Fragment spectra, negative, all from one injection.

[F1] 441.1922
+ (0-5%):
297.1862 [C20H25O2-], 117.0195 [C4H5O4-], 282.1626 [C19H22O2-•]
++ (5-30%):
341.1764 [C21H25O4-], 353.2129 [C23H29O3-], 300.0340
+++ (30-100%):
441.1927 [C25H29O7- precursor]
Annotation?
Ion C25H29O7-, likely [M-H]- of C25H30O7; structure open. (p = 0.85).

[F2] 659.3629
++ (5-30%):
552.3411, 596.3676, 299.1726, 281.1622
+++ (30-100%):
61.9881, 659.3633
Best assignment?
Unknown.

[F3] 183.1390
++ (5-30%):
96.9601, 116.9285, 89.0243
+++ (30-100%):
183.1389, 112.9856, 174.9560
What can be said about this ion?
Tentative composition C11H19O2-. Some main peaks are unassigned, so the spectrum may be mixed.

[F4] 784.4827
++ (5-30%):
327.2402 [C16H31N4O3-]
+++ (30-100%):
666.4562, 784.4833 [C37H66N7O11- precursor], 309.2298 [C16H29N4O2-], 754.4730 [C36H64N7O10-], 270.2188 [C14H28N3O2-], 252.2083 [C14H26N3O-], 235.1816 [C14H23N2O-], 157.1347 [C8H17N2O-], 736.4628 [C36H62N7O9-], 692.4672, 96.0090 [C4H2NO2-], 766.4720 [C37H64N7O10-], 396.2616
Best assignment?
Tentative composition C37H66N7O11-. (p = 0.81).

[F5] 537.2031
++ (5-30%):
505.1773 [C31H25N2O5-], 320.1295 [C20H18NO3-]
+++ (30-100%):
537.2028 [C32H29N2O6- precursor]
Identity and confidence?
Tentative composition C32H29N2O6-. (p = 0.81).

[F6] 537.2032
++ (5-30%):
505.1769 [C31H25N2O5-]
+++ (30-100%):
537.2017 [C32H29N2O6- precursor], 280.0980 [C17H14NO3-]
Annotation?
The ion is C32H29N2O6-. (p = 0.95).

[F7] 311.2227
++ (5-30%):
173.0817 [C8H13O4-], 293.2121 [C18H29O3-], 115.0400 [C5H7O3-]
+++ (30-100%):
311.2227 [C18H31O4- precursor]
Which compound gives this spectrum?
Probably FA 18:2;O2, C18H32O4, as [M-H]-. (p = 0.70).

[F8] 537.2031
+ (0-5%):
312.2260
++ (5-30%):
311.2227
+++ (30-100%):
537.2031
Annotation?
The ion is C32H29N2O6-. This scan alone may not settle the call.

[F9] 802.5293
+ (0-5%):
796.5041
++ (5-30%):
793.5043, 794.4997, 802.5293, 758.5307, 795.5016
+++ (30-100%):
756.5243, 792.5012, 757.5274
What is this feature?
The ion is C38H72N7O11-. Another ion of the same compound would help confirm this.

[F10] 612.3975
+ (0-5%):
73.0406 [C2H5N2O-], 98.0248 [C4H4NO2-]
++ (5-30%):
115.0877 [C5H11N2O-], 154.0986 [C7H12N3O-], 196.1091 [C9H14N3O2-], 470.2616 [C21H36N5O7-], 228.1716 [C11H22N3O2-], 159.0775 [C6H11N2O3-], 172.1092 [C7H14N3O2-]
+++ (30-100%):
612.3979 [C30H54N5O8- precursor], 88.0404 [C3H6NO2-]
Annotation?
Tentative composition C30H54N5O8-. (p = 0.51).

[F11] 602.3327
++ (5-30%):
165.1033 [C9H13N2O-], 200.1404 [C9H18N3O2-], 88.0404 [C3H6NO2-], 129.0670 [C5H9N2O2-], 239.1513 [C11H19N4O2-]
+++ (30-100%):
566.3560 [C28H48N5O7-], 313.1881 [C14H25N4O4-], 182.1299 [C9H16N3O-], 441.3081 [C22H41N4O5-]
Annotation?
Tentative composition C28H49ClN5O7-. (p = 0.66).

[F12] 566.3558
++ (5-30%):
88.0403 [C3H6NO2-], 165.1033 [C9H13N2O-], 200.1405 [C9H18N3O2-], 129.0670 [C5H9N2O2-], 441.3079 [C22H41N4O5-], 239.1515 [C11H19N4O2-], 295.1776 [C14H23N4O3-], 327.2040 [C15H27N4O4-], 382.2092 [C17H28N5O5-], 271.1418 [C11H19N4O4-], 73.0405 [C2H5N2O-]
+++ (30-100%):
313.1883 [C14H25N4O4-], 182.1298 [C9H16N3O-], 566.3562 [C28H48N5O7- precursor]
Which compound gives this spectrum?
Ion C28H48N5O7-, likely [M-H]- of C28H49N5O7; structure open. (p = 0.83).
Possible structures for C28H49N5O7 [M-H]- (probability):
Isariin C, CCCCCCC1CC(=O)NCC(=O)NC(C(C)C)C(=O)NC(CC(C)C)C(=O)NC(C)C(=O)NC(C)C(=O)O1 (0.08)
CCCCCCCC1OC(=O)C(C)NC(=O)C(C)NC(=O)C(CC(C)C)NC(=O)C(C(C)C)NC(=O)CNC1=O (in silico) (0.03)
other (0.89)

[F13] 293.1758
++ (5-30%):
231.1755 [C16H23O-]
+++ (30-100%):
293.1761 [C17H25O4- precursor], 249.1861 [C16H25O2-]
Best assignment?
Ion C17H25O4-, likely [M-H]- of C17H26O4; structure open. This scan alone may not settle the call. (p = 0.78).

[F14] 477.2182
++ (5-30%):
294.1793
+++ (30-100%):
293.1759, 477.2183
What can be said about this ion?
The ion is C31H29N2O3-. Possibly formed in the source.

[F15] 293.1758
++ (5-30%):
231.1756 [C16H23O-]
+++ (30-100%):
293.1762 [C17H25O4- precursor], 249.1862 [C16H25O2-]
Best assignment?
Ion C17H25O4-, likely [M-H]- of C17H26O4; structure open. This scan alone may not settle the call. (p = 0.78).

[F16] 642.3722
+++ (30-100%):
596.3671 [C29H50N5O8-], 552.3405 [C27H46N5O7-]
Best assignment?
The ion is C30H52N5O10-. (p = 0.99).

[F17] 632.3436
+ (0-5%):
543.3675
++ (5-30%):
542.3644, 598.3726
+++ (30-100%):
596.3670 [C29H50N5O8-], 632.3436 [C29H51ClN5O8- precursor], 541.3611 [C27H49N4O7-], 597.3704
Best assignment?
Ion C29H51ClN5O8-, likely [M+Cl]- of C29H51N5O8; structure open. This scan alone may not settle the call. (p = 0.91).

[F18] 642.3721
++ (5-30%):
285.1578 [C12H21N4O4-]
+++ (30-100%):
596.3669 [C29H50N5O8-], 552.3406 [C27H46N5O7-]
Identity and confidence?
The ion is C30H52N5O10-. (p = 0.99).

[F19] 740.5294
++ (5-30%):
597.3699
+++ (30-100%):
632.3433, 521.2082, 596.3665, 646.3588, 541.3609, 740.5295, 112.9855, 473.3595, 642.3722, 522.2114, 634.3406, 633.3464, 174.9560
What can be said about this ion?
Tentative composition C37H70N7O8-. This scan alone may not settle the call. Some main peaks are unassigned, so the spectrum may be mixed.

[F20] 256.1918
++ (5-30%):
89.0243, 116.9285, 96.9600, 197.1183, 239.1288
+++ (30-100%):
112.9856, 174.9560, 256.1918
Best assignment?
The ion is C14H26NO3-. This scan alone may not settle the call. Some main peaks are unassigned, so the spectrum may be mixed.

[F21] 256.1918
++ (5-30%):
212.1660 [C12H22NO2-]
+++ (30-100%):
256.1920 [C14H26NO3- precursor], 130.0874 [C6H12NO2-]
Best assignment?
Ion C14H26NO3-, likely [M-H]- of C14H27NO3; structure open. (p = 0.93).

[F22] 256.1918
++ (5-30%):
212.1655 [C12H22NO2-]
+++ (30-100%):
256.1918 [C14H26NO3- precursor], 130.0871 [C6H12NO2-]
What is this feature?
Ion C14H26NO3-, likely [M-H]- of C14H27NO3; structure open. Class: Carboxylic acids and derivatives. (p = 0.93).

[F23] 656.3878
+++ (30-100%):
610.3828 [C30H52N5O8-], 580.3718 [C29H50N5O7-]
What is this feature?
The ion is C31H54N5O10-. (p = 1.00).

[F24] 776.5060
+ (0-5%):
96.0090 [C4H2NO2-], 127.0510 [C5H7N2O2-]
++ (5-30%):
740.5297 [C37H70N7O8-], 235.1815 [C14H23N2O-], 380.2668, 270.2185 [C14H28N3O2-], 144.0776 [C5H10N3O2-], 87.0563 [C3H7N2O-], 252.2084 [C14H26N3O-], 297.2179, 196.1451 [C10H18N3O-]
+++ (30-100%):
696.5035, 776.5071 [C37H71ClN7O8- precursor], 398.2773
Annotation?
Tentative composition C37H71ClN7O8-. (p = 0.68).
Possible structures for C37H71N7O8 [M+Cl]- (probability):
Aspercryptin A2, CCCCCCCCCCC(CO)NC(=O)C(CC(N)=O)NC(=O)C(CCCCCC)NC(=O)C(NC(=O)C(NC(=O)C(C)N)C(C)O)C(C)CC (0.45)
other (0.55)

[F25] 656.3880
+++ (30-100%):
580.3717 [C29H50N5O7-], 610.3821 [C30H52N5O8-]
Best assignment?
The ion is C31H54N5O10-. (p = 0.96).

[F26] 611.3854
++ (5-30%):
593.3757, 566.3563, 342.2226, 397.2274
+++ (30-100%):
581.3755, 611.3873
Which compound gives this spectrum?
The ion is C30H52N5O8-. The selected precursor is its M+1 isotope peak.

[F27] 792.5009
++ (5-30%):
682.4880, 414.2720, 366.2507, 235.1815 [C14H23N2O-], 270.2185 [C14H28N3O2-], 130.0622 [C4H8N3O2-], 327.2399 [C16H31N4O3-], 297.2178, 252.2088 [C14H26N3O-]
+++ (30-100%):
792.5018 [C37H71ClN7O9- precursor], 712.4985, 384.2616, 756.5247 [C37H70N7O9-]
Best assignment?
[M+Cl]- of C37H71N7O9; a weak lead is Aspercryptin A1, CCCCCCCCCCC(CO)NC(=O)C(CC(N)=O)NC(=O)C(CCCCCC)NC(=O)C(NC(=O)C(NC(=O)C(N)CO)C(C)O)C(C)CC or something close to it. Another ion of the same compound would help confirm this. (p = 0.70).

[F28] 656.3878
++ (5-30%):
610.3826 [C30H52N5O8-]
+++ (30-100%):
580.3715 [C29H50N5O7-]
Which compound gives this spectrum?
The ion is C31H54N5O10-. (p = 0.96).

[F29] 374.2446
+ (0-5%):
289.1794 [C16H23N3O2-•], 316.1667 [C17H22N3O3-], 101.0609 [C5H9O2-], 358.2131 [C20H28N3O3-]
++ (5-30%):
232.1090 [C12H14N3O2-], 290.1873 [C16H24N3O2-]
+++ (30-100%):
374.2449 [C21H32N3O3- precursor]
What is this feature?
Tentatively CC(C)(C)C(=O)Nc1cc(NC(=O)C(C)(C)C)cc(NC(=O)C(C)(C)C)c1 (C21H33N3O3, [M-H]-). (p = 0.65).
Possible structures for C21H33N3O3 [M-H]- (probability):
CC(C)(C)C(=O)Nc1cc(NC(=O)C(C)(C)C)cc(NC(=O)C(C)(C)C)c1 (0.65)
CC(C)(C)C(=O)Nc1ccc(NC(=O)C(C)(C)C)c(NC(=O)C(C)(C)C)c1 (0.03)
other (0.32)
